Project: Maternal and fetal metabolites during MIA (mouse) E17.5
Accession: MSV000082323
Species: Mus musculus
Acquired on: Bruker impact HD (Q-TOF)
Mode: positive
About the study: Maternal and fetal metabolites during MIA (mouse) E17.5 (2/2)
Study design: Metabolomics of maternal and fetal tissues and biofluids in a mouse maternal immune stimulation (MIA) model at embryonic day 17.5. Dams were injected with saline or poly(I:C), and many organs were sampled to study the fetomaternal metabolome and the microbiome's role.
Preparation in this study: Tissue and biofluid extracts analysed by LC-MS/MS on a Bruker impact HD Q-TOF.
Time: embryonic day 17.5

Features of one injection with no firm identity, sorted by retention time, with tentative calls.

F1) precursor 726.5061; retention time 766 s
strong (>30%): 726.5034 [C38H74NNaO8P+ (precursor)]
medium (5-30%): 86.0961 [C5H12N+] 146.9802 [C2H5NaO4P+] 184.0707 521.4567 [C36H59NO+•] 543.4375 667.4312 668.4248 [C34H64NNaO8P+ (C4H10 lost)] 685.4518 686.4432
weak (<5%): 95.0848 [C7H11+] 124.9979 337.2781 339.2871 [C21H39O3+] 355.0559 522.4521 543.3198 544.4360 589.5601 685.4114 723.5128 723.5738
Assignment: Likely formula C38H74NO8P ([M+Na]+, ion C38H74NNaO8P+).

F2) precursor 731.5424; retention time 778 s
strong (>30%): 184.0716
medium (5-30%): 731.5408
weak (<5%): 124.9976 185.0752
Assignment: Tentative composition C40H77NO8P+. What was isolated is the M+1 isotope of that ion.

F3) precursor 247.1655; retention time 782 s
strong (>30%): 124.0860 [C6H10N3+] 247.1619 [C12H19N6+ (precursor)]
medium (5-30%): 106.0837 124.0654 125.0874 163.9662 165.1117 [C8H13N4+ (C4H6N2 lost)]
Assignment: Tentative composition C12H19N6+. This scan alone may not settle the call.

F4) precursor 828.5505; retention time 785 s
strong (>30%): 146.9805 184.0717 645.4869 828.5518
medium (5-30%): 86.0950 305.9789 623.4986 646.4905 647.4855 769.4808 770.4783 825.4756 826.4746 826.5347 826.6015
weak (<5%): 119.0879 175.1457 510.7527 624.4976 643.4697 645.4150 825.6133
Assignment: Tentative composition C46H80NNaO8P+.

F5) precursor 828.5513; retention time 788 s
strong (>30%): 828.5512 [C46H80NNaO8P+ (precursor)]
medium (5-30%): 86.0946 [C5H12N+] 146.9798 [C2H5NaO4P+] 184.0715 305.9784 645.4854 [C43H65O4+] 646.4874 647.4903 769.4800 770.4760 [C43H72NaO8P+•] 825.4759 826.4851
weak (<5%): 124.9981 147.9857 489.2419 623.5015 624.4991 649.5187 771.4843 824.6626 825.6217 826.5732
Assignment: Composition C46H80NNaO8P+; not identified further.

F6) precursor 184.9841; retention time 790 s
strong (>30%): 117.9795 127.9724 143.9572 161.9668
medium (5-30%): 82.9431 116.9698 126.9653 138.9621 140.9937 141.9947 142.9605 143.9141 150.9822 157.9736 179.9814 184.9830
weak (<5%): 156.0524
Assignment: Likely inorganic or metal-containing ion.

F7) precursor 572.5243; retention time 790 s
strong (>30%): 282.2773 [C18H36NO+] 554.5157 572.5239 [C34H70NO5+ (precursor)]
medium (5-30%): 252.2645 264.2661 [C18H34N+] 265.2542 265.2762 272.2571 [C16H34NO2+] 283.2823 300.2884 [C18H38NO2+] 318.3025 518.4864 [C34H64NO2+ (3 H2O lost)] 536.5020 [C34H66NO3+ (2 H2O lost)] 555.5159
weak (<5%): 83.0429 254.2451 [C16H32NO+] 266.2524 270.2734 363.0502 389.2493 415.4995 554.4560
Assignment: Composition C34H70NO5+; not identified further.

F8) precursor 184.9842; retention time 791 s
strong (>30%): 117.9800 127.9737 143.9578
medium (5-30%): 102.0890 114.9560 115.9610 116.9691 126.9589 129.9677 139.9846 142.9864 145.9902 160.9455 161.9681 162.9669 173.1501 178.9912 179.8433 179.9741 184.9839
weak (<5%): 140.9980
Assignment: Likely inorganic or metal-containing ion.

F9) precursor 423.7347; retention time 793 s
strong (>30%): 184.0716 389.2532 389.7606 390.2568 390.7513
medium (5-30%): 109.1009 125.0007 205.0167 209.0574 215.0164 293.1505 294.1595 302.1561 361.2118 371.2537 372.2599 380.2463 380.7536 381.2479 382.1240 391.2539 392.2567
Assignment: Low-mass fragments fit 109.1009 C8H13+. No confident formula. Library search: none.

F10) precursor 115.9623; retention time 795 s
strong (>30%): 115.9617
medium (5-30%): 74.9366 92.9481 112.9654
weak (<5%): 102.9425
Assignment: Likely inorganic or metal-containing ion. This scan alone may not settle the call.

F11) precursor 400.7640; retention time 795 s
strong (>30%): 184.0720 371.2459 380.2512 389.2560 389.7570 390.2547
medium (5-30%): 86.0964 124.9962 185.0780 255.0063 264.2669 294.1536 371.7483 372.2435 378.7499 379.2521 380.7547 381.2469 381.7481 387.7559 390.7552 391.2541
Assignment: Neutral losses: HF to 380.7547. Low-mass fragments fit 86.0964 C5H12N+. No confident formula. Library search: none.

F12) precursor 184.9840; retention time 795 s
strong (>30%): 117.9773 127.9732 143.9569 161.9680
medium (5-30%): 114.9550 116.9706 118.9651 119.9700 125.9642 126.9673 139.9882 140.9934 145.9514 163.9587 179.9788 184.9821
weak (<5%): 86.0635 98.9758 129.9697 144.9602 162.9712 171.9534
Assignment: Likely inorganic or metal-containing ion.

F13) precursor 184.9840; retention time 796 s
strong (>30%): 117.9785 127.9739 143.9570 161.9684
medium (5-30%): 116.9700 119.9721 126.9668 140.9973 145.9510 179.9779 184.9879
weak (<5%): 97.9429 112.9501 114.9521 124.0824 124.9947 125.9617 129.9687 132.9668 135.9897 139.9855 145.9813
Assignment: Likely inorganic or metal-containing ion.

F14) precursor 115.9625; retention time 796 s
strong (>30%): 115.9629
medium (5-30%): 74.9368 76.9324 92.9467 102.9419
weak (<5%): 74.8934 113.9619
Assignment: Likely inorganic or metal-containing ion. This scan alone may not settle the call.

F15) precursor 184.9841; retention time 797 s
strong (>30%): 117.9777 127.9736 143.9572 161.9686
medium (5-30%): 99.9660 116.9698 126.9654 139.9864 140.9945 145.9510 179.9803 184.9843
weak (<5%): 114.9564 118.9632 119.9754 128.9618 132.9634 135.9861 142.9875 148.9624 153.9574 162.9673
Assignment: Likely inorganic or metal-containing ion.

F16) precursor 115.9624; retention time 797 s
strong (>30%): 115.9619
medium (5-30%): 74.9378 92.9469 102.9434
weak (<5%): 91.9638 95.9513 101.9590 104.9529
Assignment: Likely inorganic or metal-containing ion. This scan alone may not settle the call.

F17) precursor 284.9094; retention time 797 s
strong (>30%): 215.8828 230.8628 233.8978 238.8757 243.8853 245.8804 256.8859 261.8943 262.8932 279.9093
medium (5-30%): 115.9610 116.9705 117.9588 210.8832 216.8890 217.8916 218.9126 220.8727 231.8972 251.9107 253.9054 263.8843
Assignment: Likely inorganic or metal-containing ion. This scan alone may not settle the call.

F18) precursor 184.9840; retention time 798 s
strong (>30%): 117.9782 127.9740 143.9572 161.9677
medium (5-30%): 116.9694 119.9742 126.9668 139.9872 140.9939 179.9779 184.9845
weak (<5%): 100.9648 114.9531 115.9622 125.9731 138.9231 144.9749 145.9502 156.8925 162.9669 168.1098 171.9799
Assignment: Likely inorganic or metal-containing ion.

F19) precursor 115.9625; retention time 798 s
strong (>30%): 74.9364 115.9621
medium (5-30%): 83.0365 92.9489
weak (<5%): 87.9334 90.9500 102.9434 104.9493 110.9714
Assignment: Likely inorganic or metal-containing ion. This scan alone may not settle the call.

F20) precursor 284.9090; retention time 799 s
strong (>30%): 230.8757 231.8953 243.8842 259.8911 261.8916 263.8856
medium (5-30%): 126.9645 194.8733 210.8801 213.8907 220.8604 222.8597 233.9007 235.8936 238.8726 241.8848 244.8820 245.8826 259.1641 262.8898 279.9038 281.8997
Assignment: Likely inorganic or metal-containing ion. This scan alone may not settle the call.

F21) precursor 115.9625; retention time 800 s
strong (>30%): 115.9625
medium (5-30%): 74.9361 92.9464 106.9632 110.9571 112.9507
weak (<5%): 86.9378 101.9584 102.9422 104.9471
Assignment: Likely inorganic or metal-containing ion.

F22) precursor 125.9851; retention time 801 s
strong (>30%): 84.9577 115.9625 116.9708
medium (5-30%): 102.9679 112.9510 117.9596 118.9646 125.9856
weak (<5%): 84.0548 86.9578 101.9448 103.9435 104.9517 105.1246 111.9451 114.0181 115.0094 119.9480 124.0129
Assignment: Likely inorganic or metal-containing ion.
